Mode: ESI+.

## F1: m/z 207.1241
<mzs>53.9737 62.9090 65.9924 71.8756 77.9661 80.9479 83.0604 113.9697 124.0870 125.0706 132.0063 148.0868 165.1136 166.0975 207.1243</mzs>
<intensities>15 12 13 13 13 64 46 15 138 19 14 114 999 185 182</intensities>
<annotation>"" "" "" "" "" "" "C4H7N2+" "" "C6H10N3+ (loss of C4H5NO)" "" "" "C8H10N3+ (loss of C2H5NO)" "C8H13N4+ (loss of C2H2O)" "C8H12N3O+ (loss of C2H3N)" "C10H15N4O+ (precursor)"</annotation>
-> Ion C10H15N4O+, likely [M+H]+ of C10H14N4O; structure open. Eluted at 4.1 min.

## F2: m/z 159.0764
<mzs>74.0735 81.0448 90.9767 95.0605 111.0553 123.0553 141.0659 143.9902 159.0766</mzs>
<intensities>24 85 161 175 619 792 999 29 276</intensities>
<annotation>"" "C4H5N2+ (loss of C2H6O3)" "" "C5H7N2+ (loss of CH2O2 + H2O)" "C5H7N2O+ (loss of CH4O2)" "C6H7N2O+ (loss of 2 H2O)" "C6H9N2O2+ (loss of H2O)" "" "C6H11N2O3+ (precursor)"</annotation>
-> [M+H]+ of C6H10N2O3, probably 1-(1H-imidazol-4-yl)propane-1,2,3-triol, OCC(O)C(O)c1c[nH]cn1. Eluted at 4.2 min.
Ranked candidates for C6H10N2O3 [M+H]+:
0.74 1-(1H-imidazol-4-yl)propane-1,2,3-triol, OCC(O)C(O)c1c[nH]cn1
0.26 something else

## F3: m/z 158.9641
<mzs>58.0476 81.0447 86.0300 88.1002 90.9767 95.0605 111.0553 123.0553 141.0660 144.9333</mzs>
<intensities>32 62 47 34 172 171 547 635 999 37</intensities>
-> Formula: undetermined. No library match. Eluted at 4.3 min.

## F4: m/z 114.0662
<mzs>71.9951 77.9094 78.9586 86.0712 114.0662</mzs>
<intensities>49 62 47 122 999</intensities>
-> Ion C4H8N3O+, likely [M+H]+ of C4H7N3O; structure open. Eluted at 4.1 min.

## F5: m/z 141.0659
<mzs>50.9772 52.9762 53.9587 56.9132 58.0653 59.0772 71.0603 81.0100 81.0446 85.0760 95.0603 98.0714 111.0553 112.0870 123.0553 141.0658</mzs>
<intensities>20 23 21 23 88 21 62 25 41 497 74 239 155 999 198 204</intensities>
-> Ion C6H9N2O2+, likely [M+H]+ of C6H8N2O2; structure open. Eluted at 4.1 min.

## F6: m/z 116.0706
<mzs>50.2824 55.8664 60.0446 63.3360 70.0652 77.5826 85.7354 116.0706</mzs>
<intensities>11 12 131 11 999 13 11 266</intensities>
<annotation>"" "" "C2H6NO+ (loss of C3H4O)" "" "C4H8N+ pyrrolinium (proline/pyrrolidine immonium)" "" "" "C5H10NO2+ (precursor)"</annotation>
-> Proline, O=C(O)C1CCCN1; C5H9NO2, [M+H]+. No standard was run. Eluted at 4.0 min.
Ranked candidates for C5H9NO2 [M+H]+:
0.92 Proline, O=C(O)C1CCCN1
0.08 something else

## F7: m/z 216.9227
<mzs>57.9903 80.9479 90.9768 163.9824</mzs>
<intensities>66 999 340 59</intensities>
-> Reads as inorganic or metal-containing ion. Eluted at 4.1 min.

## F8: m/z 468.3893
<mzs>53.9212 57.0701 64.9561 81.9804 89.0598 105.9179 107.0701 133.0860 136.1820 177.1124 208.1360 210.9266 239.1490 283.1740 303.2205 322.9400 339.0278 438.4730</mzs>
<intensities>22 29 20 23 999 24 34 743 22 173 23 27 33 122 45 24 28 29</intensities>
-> Ion C24H54NO7+, likely [M+NH4]+ of C24H50O7; structure open. Eluted at 4.1 min.
Ranked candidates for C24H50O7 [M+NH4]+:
0.09 Hexaethylene glycol monododecyl ether, CCCCCCCCCCCCOCCOCCOCCOCCOCCOCCO
0.05 CCCCCCCCCCC(C)OCCOCCOCCOCCOCCOCCO (in silico)
0.04 CCCCCCCC(CCCC)OCCOCCOCCOCCOCCOCCO
0.82 something else

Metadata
Source: Komagataella phaffii
Acquired on: Q Exactive HF
Method: HILIC BEH Amide, positive mode, ddMS2, Q Exactive HF
Carbon isotope: 12C (unlabelled)
Data set: Komagataella phaffii metabolites BEH Amide 10mM HCOONH4 15min
Accession: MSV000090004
